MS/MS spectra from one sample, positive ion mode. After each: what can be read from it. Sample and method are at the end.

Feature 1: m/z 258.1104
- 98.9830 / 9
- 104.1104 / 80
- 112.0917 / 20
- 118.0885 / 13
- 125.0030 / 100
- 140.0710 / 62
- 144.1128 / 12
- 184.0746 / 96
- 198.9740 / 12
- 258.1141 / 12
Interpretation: Best ion formula, uncertain: C8H21NO6P+. Likely class: Glycerophospholipids. Estimated probability 0.84. Observed at 16 s.
Annotated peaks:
- 140.0710: C7H10NO2+
- 184.0746: C5H15NO4P+

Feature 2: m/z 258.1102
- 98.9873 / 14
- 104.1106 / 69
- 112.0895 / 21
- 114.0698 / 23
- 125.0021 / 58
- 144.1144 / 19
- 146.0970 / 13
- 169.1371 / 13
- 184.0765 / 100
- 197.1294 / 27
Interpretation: Best ion formula, uncertain: C8H21NO6P+. Much of the strong signal is not assigned to this ion. Observed at 26 s.

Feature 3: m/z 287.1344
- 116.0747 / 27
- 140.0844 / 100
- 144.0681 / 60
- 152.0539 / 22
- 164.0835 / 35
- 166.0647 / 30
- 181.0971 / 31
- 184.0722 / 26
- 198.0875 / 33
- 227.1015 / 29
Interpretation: Possibly a dimer of the ion at 144.0681. No confident formula. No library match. Observed at 30 s.

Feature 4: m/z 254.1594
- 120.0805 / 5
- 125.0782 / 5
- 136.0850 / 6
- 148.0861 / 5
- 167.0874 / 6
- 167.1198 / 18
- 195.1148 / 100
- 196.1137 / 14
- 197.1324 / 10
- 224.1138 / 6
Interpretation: Best ion formula, uncertain: C11H20N5O2+. A better scan would help confirm this. Much of the strong signal is not assigned to this ion. Observed at 44 s.

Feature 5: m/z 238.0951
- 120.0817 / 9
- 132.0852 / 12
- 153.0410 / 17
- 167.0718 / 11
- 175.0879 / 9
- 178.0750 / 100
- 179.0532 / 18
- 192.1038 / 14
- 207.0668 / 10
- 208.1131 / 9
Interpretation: Losses from the precursor: C2H4O2 to 178.0750. Small ions: 120.0817 C8H10N+. No confident formula. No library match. Observed at 57 s.

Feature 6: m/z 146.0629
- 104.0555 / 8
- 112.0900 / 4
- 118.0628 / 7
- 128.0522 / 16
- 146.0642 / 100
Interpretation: Likely formula C6H11NOS ([M+H]+, ion C6H12NOS+). Observed at 68 s.

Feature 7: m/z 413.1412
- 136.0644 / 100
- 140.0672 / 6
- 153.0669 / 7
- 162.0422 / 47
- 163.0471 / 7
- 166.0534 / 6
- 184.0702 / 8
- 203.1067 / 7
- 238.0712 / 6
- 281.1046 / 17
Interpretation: Best ion formula, uncertain: C15H21N6O8+. Observed at 138 s.

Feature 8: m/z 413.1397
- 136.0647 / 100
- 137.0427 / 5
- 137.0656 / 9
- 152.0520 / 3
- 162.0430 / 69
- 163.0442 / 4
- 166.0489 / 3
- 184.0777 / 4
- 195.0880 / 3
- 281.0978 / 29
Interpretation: [M+H]+ of C15H20N6O8, probably N6-Threonylcarbamoyladenosine, CC(O)C(NC(=O)Nc1ncnc2c1ncn2C1OC(CO)C(O)C1O)C(=O)O. Much of the strong signal is not assigned to this ion. Observed at 139 s.

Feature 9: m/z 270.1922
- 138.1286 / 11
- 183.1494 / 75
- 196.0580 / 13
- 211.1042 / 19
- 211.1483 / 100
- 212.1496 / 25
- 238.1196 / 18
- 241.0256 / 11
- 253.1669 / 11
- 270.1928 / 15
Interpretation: Best ion formula, uncertain: C12H24N5O2+. Observed at 151 s.

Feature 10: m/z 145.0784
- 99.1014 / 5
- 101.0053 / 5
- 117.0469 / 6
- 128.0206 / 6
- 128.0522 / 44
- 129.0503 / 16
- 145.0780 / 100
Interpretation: Losses from the precursor: NH3 to 128.0522, C2H4 to 117.0469. No confident formula. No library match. Observed at 165 s.

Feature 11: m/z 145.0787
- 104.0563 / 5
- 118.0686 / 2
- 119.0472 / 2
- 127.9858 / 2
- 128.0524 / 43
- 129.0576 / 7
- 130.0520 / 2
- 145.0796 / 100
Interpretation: Losses from the precursor: NH3 to 128.0524. Formula candidates: C6H13N2S+ (46% of fragment height). Top candidate: [M+H]+ of C6H12N2S. Under C6H13N2S+: assigned ions: 128.0524 C6H10NS+, 118.0686 C5H12NS+. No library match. Observed at 172 s.

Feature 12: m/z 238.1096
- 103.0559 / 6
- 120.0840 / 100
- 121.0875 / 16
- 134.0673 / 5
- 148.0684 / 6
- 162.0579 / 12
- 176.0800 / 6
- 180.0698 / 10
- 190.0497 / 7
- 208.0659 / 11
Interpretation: Best ion formula, uncertain: C9H20NO4S+. Estimated probability 0.52. Observed at 182 s.
Annotated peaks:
- 120.0840: C5H14NS+
- 162.0579: C6H12NO2S+
- 180.0698: C6H14NO3S+

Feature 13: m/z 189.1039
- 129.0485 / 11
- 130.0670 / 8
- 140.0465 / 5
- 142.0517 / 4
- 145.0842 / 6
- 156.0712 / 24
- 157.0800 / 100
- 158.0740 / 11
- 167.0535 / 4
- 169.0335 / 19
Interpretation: Formula candidates: C8H17N2OS+ (36% of fragment height). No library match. Observed at 195 s.

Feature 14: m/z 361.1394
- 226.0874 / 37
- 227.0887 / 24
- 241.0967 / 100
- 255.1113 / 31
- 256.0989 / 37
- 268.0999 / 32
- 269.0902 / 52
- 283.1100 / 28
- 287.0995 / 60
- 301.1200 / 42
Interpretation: Likely formula C18H20N2O6 ([M+H]+, ion C18H21N2O6+). Observed at 207 s.

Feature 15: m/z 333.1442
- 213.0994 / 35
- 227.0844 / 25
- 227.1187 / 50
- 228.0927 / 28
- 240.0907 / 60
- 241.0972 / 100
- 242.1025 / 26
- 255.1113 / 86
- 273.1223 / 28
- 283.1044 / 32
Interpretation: Likely formula C17H20N2O5 ([M+H]+, ion C17H21N2O5+). Estimated probability 0.89. Observed at 210 s.
Annotated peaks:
- 213.0994: C10H15NO4+•
- 227.1187: C14H15N2O+
- 240.0907: C14H12N2O2+•
- 241.0972: C14H13N2O2+
- 255.1113: C12H17NO5+•
- 273.1223: C15H17N2O3+

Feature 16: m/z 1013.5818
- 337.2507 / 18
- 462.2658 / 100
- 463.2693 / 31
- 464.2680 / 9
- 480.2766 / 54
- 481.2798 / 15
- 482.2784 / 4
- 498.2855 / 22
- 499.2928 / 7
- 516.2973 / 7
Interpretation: Best ion formula, uncertain: C52H89N2O13S2+. This ion alone may not settle the call. Estimated probability 0.71. Observed at 233 s.

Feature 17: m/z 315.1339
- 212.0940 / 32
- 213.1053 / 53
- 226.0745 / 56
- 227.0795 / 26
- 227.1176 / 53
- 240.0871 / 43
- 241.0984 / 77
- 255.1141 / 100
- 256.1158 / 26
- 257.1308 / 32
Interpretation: Likely formula C17H18N2O4 ([M+H]+, ion C17H19N2O4+). Estimated probability 0.89. Observed at 250 s.
Annotated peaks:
- 212.0940: C13H12N2O+•
- 226.0745: C13H10N2O2+•
- 227.1176: C14H15N2O+
- 241.0984: C14H13N2O2+
- 255.1141: C15H15N2O2+

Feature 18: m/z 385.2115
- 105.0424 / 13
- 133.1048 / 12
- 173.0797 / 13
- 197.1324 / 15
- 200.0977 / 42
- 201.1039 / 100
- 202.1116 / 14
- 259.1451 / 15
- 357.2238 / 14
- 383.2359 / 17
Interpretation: Best ion formula, uncertain: C22H29N2O4+. Observed at 290 s.

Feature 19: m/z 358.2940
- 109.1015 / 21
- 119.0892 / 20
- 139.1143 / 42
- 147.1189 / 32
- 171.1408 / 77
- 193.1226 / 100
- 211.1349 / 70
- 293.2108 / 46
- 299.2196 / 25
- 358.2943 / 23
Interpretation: Best ion formula, uncertain: C20H40NO4+. Much of the strong signal is not assigned to this ion. Observed at 313 s.

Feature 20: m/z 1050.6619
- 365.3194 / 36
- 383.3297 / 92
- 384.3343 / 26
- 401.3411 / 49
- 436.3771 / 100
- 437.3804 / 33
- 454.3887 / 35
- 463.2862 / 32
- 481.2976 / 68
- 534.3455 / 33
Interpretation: Likely formula C27H48O7S ([2M+NH4]+, ion C54H100NO14S2+). This ion alone may not settle the call. Estimated probability 0.90. Observed at 319 s.
Annotated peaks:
- 365.3194: C27H41+
- 383.3297: C27H43O+
- 401.3411: C27H45O2+
- 436.3771: C27H50NO3+
- 454.3887: C27H52NO4+

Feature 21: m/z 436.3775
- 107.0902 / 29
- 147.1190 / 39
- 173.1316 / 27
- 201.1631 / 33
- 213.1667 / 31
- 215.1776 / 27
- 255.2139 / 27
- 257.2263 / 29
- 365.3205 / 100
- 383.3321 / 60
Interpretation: Likely formula C27H46O3 ([M+NH4]+, ion C27H50NO3+). Much of the strong signal is not assigned to this ion. Observed at 319 s.

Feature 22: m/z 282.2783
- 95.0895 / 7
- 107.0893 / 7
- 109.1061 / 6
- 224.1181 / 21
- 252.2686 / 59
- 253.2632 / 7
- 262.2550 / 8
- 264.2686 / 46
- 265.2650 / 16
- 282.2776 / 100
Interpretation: Likely formula C18H35NO ([M+H]+, ion C18H36NO+). A better scan would help confirm this. Estimated probability 0.76. Observed at 322 s.
Annotated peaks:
- 252.2686: C17H34N+
- 264.2686: C18H34N+
- 282.2776: C18H36NO+ precursor

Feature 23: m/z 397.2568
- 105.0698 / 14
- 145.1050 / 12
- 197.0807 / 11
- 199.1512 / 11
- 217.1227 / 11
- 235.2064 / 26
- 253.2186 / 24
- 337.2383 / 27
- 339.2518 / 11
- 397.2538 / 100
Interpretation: Losses from the precursor: C2H4O2 to 337.2383, C6H10O5 to 235.2064. Small ions: 105.0698 C8H9+. No confident formula. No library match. Observed at 326 s.

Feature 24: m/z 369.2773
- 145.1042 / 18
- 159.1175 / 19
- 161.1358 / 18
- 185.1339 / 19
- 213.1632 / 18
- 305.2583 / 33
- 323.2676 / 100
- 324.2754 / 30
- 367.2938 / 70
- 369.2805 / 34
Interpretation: The ion is C25H37O2+. Possibly formed in the source. Much of the strong signal is not assigned to this ion. Observed at 339 s.

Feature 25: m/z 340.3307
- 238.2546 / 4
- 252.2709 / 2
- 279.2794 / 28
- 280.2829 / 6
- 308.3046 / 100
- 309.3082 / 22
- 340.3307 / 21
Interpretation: Best ion formula, uncertain: C20H42N3O+. Estimated probability 0.73. Observed at 371 s.
Annotated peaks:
- 279.2794: C18H35N2+
- 308.3046: C19H38N3+
- 340.3307: C20H42N3O+ precursor

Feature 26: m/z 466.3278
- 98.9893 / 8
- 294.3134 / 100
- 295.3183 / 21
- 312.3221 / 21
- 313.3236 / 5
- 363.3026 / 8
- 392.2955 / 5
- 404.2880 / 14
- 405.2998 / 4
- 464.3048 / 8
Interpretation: The ion is C23H49NO6P+. A better scan would help confirm this. Observed at 387 s.

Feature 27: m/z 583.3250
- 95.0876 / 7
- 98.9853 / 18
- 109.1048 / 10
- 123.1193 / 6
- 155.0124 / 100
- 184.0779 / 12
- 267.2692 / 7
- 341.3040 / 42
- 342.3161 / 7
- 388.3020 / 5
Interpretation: Probably LPI 18:0, C27H53O12P, as [M+H-H2O]+. A better scan would help confirm this. Estimated probability 0.73. Observed at 398 s.
Annotated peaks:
- 98.9853: H4O4P+
- 267.2692: C18H35O+
- 341.3040: C21H41O3+

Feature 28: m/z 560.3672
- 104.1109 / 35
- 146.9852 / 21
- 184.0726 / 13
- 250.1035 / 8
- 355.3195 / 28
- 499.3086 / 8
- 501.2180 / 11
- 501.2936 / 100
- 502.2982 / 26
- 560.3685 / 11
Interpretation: Likely formula C27H56NO7P ([M+Na]+, ion C27H56NNaO7P+). Likely class: Glycerophospholipids. Estimated probability 0.93. Observed at 401 s.
Annotated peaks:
- 146.9852: C4H4O4P+
- 355.3195: C22H43O3+
- 501.2936: C24H47NaO7P+
- 560.3685: C27H56NNaO7P+ precursor

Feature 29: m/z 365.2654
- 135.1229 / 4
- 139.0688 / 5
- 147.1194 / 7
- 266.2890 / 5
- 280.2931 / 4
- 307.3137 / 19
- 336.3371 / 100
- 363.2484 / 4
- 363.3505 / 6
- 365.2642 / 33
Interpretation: Best ion formula, uncertain: C20H38NaO4+. This ion alone may not settle the call. Much of the strong signal is not assigned to this ion. Observed at 405 s.

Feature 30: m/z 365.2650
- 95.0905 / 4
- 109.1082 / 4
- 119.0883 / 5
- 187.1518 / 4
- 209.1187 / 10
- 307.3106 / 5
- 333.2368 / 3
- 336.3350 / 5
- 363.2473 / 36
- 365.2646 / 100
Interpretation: No confident formula. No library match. Observed at 425 s.

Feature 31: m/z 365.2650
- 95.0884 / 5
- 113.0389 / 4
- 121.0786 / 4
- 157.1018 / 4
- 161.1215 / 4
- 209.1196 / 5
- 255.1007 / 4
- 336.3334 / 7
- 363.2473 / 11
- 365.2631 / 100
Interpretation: Small ions: 157.1018 C12H13+, 113.0389 C9H5+. No confident formula. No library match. Observed at 427 s.

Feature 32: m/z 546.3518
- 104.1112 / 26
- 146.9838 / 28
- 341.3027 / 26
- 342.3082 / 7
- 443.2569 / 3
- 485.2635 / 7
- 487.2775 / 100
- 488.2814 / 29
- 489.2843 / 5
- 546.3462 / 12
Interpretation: Tentatively the lipid LPC 18:0 (C26H54NO7P, [M+Na]+). A better scan would help confirm this. Estimated probability 0.55. Observed at 430 s.
Annotated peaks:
- 146.9838: C4H4O4P+
- 487.2775: C23H45NaO7P+

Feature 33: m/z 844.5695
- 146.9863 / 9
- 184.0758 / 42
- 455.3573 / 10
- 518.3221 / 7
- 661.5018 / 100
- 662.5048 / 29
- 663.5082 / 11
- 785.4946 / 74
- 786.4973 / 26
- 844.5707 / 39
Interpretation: Best ion formula, uncertain: C45H83NO11P+. A better scan would help confirm this. Estimated probability 0.78. Observed at 440 s.
Annotated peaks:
- 184.0758: C12H10NO+
- 661.5018: C40H69O7+
- 785.4946: C42H74O11P+
- 844.5707: C45H83NO11P+ precursor

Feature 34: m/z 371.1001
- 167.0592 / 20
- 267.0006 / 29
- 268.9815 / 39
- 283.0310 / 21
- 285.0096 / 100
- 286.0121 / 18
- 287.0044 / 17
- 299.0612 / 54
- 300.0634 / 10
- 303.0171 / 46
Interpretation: Likely siloxane background ion. Estimated probability 0.95. Observed at 456 s.

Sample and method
Source given for the study: animalia
Mass spectrometer: maXis
Preparation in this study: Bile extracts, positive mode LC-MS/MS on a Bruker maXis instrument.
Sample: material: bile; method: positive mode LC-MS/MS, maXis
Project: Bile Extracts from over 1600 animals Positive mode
Keywords: Bile Acids, Animals, Bile Salts
Repository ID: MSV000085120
